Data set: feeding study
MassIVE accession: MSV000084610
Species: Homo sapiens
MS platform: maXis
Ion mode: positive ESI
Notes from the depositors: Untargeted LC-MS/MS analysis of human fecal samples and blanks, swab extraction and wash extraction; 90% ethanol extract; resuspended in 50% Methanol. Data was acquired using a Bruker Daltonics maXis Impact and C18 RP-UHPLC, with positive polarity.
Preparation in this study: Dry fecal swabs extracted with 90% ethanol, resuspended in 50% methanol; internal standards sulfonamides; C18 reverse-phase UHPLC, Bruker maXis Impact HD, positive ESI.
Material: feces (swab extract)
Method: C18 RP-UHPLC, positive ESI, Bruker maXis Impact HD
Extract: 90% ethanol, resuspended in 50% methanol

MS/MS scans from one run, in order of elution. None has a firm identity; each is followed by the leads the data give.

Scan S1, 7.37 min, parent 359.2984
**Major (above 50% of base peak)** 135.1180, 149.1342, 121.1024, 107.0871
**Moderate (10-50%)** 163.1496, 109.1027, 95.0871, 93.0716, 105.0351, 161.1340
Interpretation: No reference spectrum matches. Formula: undetermined. Low-mass fragments fit 163.1496 C12H19+, 135.1180 C10H15+, 121.1024 C9H13+.

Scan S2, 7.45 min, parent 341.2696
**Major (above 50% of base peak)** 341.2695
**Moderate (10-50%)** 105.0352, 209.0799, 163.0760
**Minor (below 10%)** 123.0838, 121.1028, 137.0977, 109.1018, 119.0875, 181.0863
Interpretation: Best ion formula, uncertain: C20H37O4+. A better scan would help confirm this.

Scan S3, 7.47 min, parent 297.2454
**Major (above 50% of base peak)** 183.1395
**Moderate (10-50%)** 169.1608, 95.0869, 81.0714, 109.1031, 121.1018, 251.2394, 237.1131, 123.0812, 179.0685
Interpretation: Peaks explained: 183.1395 C11H19O2+, 95.0869 C7H11+. Best ion formula, uncertain: C18H33O3+. Confidence 0.90.

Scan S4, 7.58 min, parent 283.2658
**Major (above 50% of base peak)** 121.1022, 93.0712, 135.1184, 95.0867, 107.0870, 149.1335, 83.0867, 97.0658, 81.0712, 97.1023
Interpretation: Fragment formulas: 149.1335 C11H17+, 121.1022 C9H13+, 107.0870 C8H11+, 95.0867 C7H11+, 93.0712 C7H9+, 83.0867 C6H11+. Ion C18H35O2+, likely [M+H]+ of C18H34O2; structure open. Class: Fatty Acyls. Confidence 0.86.

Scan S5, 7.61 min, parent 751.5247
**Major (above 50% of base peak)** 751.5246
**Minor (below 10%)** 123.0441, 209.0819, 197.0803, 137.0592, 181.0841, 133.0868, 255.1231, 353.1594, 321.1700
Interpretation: Best ion formula, uncertain: C37H76NaO13+. Another ion of the same compound would help confirm this. Confidence 0.51.

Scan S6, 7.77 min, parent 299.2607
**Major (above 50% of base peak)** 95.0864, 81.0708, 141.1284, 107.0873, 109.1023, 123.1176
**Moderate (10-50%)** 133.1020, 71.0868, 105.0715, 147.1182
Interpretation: [M+H]+ of C18H34O3; best candidate, uncertain: 10-Oxooctadecanoic acid, CCCCCCCCC(=O)CCCCCCCCC(=O)O. Class: Fatty Acyls. Confidence 0.64.
Possible structures for C18H34O3 [M+H]+ (probability): 0.64 10-Oxooctadecanoic acid, CCCCCCCCC(=O)CCCCCCCCC(=O)O; 0.36 none of these

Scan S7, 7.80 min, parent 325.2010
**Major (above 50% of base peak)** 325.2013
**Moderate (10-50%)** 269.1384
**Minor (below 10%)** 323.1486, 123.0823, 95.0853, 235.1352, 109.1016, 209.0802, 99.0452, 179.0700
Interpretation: Best ion formula, uncertain: C18H29O5+. A better scan would help confirm this. Confidence 0.79.

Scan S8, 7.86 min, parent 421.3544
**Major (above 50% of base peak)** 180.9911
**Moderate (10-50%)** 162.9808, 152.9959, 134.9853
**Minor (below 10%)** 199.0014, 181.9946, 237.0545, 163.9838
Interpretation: Best ion formula, uncertain: C23H49O6+. Much of the strong signal is not assigned to this ion.

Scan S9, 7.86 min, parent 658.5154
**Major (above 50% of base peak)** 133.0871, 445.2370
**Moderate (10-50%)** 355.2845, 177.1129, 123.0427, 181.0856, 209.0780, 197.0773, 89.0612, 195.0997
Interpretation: Best ion formula, uncertain: C33H72NO11+. A better scan would help confirm this.

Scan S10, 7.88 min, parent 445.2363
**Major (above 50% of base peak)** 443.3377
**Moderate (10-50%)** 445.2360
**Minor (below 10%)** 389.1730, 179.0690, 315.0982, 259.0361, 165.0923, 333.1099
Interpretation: Best ion formula, uncertain: C20H39NaO7P+. Much of the strong signal is not assigned to this ion.

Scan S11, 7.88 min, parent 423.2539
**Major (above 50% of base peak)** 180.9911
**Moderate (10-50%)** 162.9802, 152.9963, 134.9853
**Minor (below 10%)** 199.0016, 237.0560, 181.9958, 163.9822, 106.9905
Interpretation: [M+H]+ of C20H39O7P; best candidate, uncertain: dibutyl 2-dibutoxyphosphorylbutanedioate, CCCCOC(=O)CC(C(=O)OCCCC)P(=O)(OCCCC)OCCCC. A better scan would help confirm this. Confidence 0.53.
Possible structures for C20H39O7P [M+H]+ (probability): 0.53 dibutyl 2-dibutoxyphosphorylbutanedioate, CCCCOC(=O)CC(C(=O)OCCCC)P(=O)(OCCCC)OCCCC; 0.47 none of these

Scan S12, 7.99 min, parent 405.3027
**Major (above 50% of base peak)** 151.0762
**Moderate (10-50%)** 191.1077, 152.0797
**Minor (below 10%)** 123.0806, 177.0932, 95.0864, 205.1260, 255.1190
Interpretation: Fragment formulas: 191.1077 C12H15O2+, 151.0762 C9H11O2+. Tentatively 11'-Carboxy-gamma-chromanol, Cc1c(O)cc2c(c1C)OC(C)(CCCC(C)CCCC(C)CCC(=O)O)CC2 or a related isomer (C25H40O4, [M+H]+). Class: Prenol lipids. Confidence 0.52.
Possible structures for C25H40O4 [M+H]+ (probability): 0.48 11'-Carboxy-gamma-chromanol, Cc1c(O)cc2c(c1C)OC(C)(CCCC(C)CCCC(C)CCC(=O)O)CC2; 0.52 none of these

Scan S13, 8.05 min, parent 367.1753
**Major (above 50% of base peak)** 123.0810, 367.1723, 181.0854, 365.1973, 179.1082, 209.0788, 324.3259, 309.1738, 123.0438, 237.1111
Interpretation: Best ion formula, uncertain: C17H28NaO7+. The call may need more than this one scan. Confidence 0.53.

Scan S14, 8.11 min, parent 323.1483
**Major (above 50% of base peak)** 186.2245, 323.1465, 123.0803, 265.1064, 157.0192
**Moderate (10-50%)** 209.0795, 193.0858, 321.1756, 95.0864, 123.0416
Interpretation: Best ion formula, uncertain: C15H24NaO6+. The call may need more than this one scan. Confidence 0.71.

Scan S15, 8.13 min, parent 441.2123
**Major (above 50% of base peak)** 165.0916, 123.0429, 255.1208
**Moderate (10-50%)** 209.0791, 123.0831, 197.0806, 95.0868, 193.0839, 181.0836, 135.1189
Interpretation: Best ion formula, uncertain: C20H34NaO9+. A better scan would help confirm this. Confidence 0.75.

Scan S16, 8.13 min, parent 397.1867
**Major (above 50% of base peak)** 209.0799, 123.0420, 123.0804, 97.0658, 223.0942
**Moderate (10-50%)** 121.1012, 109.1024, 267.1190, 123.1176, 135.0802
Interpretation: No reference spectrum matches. Formula: undetermined. Low-mass fragments fit 123.1176 C9H15+, 121.1012 C9H13+, 109.1024 C8H13+, 97.0658 C6H9O+.

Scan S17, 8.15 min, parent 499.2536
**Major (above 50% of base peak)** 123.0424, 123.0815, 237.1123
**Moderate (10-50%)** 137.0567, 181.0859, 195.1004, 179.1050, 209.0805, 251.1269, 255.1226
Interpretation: Best ion formula, uncertain: C23H40NaO10+. Confidence 0.56.

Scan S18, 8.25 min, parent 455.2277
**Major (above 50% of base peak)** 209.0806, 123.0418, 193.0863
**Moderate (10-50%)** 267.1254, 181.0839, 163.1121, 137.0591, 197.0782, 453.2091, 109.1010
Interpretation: Ion C21H36NaO9+, likely [M+Na]+ of C21H36O9; structure open. A better scan would help confirm this. Confidence 0.82.

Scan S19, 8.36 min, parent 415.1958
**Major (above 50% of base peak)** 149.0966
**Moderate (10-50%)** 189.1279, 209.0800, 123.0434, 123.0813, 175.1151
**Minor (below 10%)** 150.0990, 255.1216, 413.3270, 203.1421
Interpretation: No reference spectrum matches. Candidate ion formulas, none certain: C20H31O9+, score 0.58; C24H31O4S+, score 0.21; C21H35O4S2+, score 0.08. Top candidate: [M+H]+ of C20H30O9. Under C20H31O9+: fragments: 255.1216 C13H19O5+, 209.0800 C11H13O4+, 189.1279 C13H17O+, 149.0966 C10H13O+, 123.0813 C8H11O+, 123.0434 C7H7O2+.

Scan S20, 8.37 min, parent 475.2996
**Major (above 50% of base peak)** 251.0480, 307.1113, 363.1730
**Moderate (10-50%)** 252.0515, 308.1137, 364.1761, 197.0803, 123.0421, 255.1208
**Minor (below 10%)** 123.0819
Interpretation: [M+H]+ of C28H43O4P; best candidate, uncertain: bis(2,4-ditert-butylphenyl) hydrogen phosphate, CC(C)(C)c1ccc(OP(=O)(O)Oc2ccc(C(C)(C)C)cc2C(C)(C)C)c(C(C)(C)C)c1. Confidence 0.67.
Possible structures for C28H43O4P [M+H]+ (probability): 0.67 bis(2,4-ditert-butylphenyl) hydrogen phosphate, CC(C)(C)c1ccc(OP(=O)(O)Oc2ccc(C(C)(C)C)cc2C(C)(C)C)c(C(C)(C)C)c1; 0.33 none of these

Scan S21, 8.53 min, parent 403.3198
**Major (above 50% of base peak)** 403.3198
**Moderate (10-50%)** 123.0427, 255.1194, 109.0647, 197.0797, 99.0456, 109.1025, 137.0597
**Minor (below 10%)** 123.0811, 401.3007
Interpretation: Best ion formula, uncertain: C26H43O3+. A better scan would help confirm this.

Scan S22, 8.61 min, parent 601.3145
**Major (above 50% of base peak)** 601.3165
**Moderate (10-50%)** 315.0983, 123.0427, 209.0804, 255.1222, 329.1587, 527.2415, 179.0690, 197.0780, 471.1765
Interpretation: Ion C28H51NaO10P+, likely [M+Na]+ of C28H51O10P; structure open. A better scan would help confirm this. Confidence 0.76.

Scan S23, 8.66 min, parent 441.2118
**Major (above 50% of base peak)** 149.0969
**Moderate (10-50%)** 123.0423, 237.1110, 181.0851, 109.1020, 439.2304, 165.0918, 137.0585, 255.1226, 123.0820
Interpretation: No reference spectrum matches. Formula: undetermined. Low-mass fragments fit 149.0969 C10H13O+, 109.1020 C8H13+.

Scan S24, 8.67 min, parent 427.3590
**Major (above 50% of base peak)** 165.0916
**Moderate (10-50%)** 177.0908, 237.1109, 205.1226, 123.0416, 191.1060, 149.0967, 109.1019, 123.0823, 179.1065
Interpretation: Best ion formula, uncertain: C29H47O2+. Confidence 0.77.

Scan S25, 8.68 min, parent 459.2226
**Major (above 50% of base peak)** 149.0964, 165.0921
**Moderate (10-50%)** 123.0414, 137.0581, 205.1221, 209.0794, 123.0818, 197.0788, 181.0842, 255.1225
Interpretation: Reads as magnesium adduct ion (MgC16H38N3O8Cl+). A better scan would help confirm this. Confidence 0.68.

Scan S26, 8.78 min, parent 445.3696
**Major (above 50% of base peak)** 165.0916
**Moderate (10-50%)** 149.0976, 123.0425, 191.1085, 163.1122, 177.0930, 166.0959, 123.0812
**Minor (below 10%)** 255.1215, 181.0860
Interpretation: The ion is C29H49O3+. A better scan would help confirm this. Confidence 0.91.

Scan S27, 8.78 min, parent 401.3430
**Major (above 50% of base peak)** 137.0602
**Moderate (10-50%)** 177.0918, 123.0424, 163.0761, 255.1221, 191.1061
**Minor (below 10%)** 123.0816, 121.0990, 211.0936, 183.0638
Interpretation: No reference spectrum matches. Candidate ion formulas, none certain: C27H45O2+, score 0.77. Low-mass fragments fit 123.0816 C8H11O+.

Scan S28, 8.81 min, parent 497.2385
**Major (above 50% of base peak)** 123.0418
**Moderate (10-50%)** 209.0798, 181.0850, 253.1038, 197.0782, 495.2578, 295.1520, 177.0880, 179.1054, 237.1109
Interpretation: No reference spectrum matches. Formula: undetermined.

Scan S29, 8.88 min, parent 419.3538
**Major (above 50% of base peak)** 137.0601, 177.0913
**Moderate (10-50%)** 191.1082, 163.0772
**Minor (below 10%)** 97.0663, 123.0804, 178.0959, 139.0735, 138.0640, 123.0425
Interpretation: Tentatively Cc1cc(O)cc2c1OC(C)(CCCC(C)CCCC(C)CCCC(C)CO)CC2 or a related isomer (C27H46O3, [M+H]+). Class: Prenol lipids. Confidence 0.52.
Possible structures for C27H46O3 [M+H]+ (probability): 0.42 Cc1cc(O)cc2c1OC(C)(CCCC(C)CCCC(C)CCCC(C)CO)CC2; 0.58 none of these

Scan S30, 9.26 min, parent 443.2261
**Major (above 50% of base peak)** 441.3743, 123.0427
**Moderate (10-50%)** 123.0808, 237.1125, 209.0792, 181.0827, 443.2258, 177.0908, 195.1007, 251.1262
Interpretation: Best ion formula, uncertain: C20H36NaO9+. A better scan would help confirm this. Confidence 0.71.

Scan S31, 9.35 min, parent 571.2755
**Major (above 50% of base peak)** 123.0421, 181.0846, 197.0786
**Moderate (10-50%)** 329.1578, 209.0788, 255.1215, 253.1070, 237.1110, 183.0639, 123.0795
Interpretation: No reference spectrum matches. Formula: undetermined.

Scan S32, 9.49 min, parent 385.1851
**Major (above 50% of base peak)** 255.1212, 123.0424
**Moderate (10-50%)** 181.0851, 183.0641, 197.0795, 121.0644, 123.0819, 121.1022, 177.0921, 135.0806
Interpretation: Peaks explained: 123.0819 C8H11O+, 123.0424 C5H8NaO2+, 121.0644 C8H9O+. Best ion formula, uncertain: C17H30NaO8+. Confidence 0.60.

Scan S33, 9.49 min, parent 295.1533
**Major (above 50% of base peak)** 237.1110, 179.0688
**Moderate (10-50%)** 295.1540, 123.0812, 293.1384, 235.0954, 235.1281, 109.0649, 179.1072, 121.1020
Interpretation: Best ion formula, uncertain: C16H23O5+. The call may need more than this one scan. Confidence 0.68.

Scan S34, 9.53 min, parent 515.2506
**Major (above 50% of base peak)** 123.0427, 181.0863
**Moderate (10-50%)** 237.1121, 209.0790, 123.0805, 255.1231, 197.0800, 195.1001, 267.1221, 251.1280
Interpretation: Best ion formula, uncertain: C21H35N6O9+. The call may need more than this one scan. Confidence 0.56.
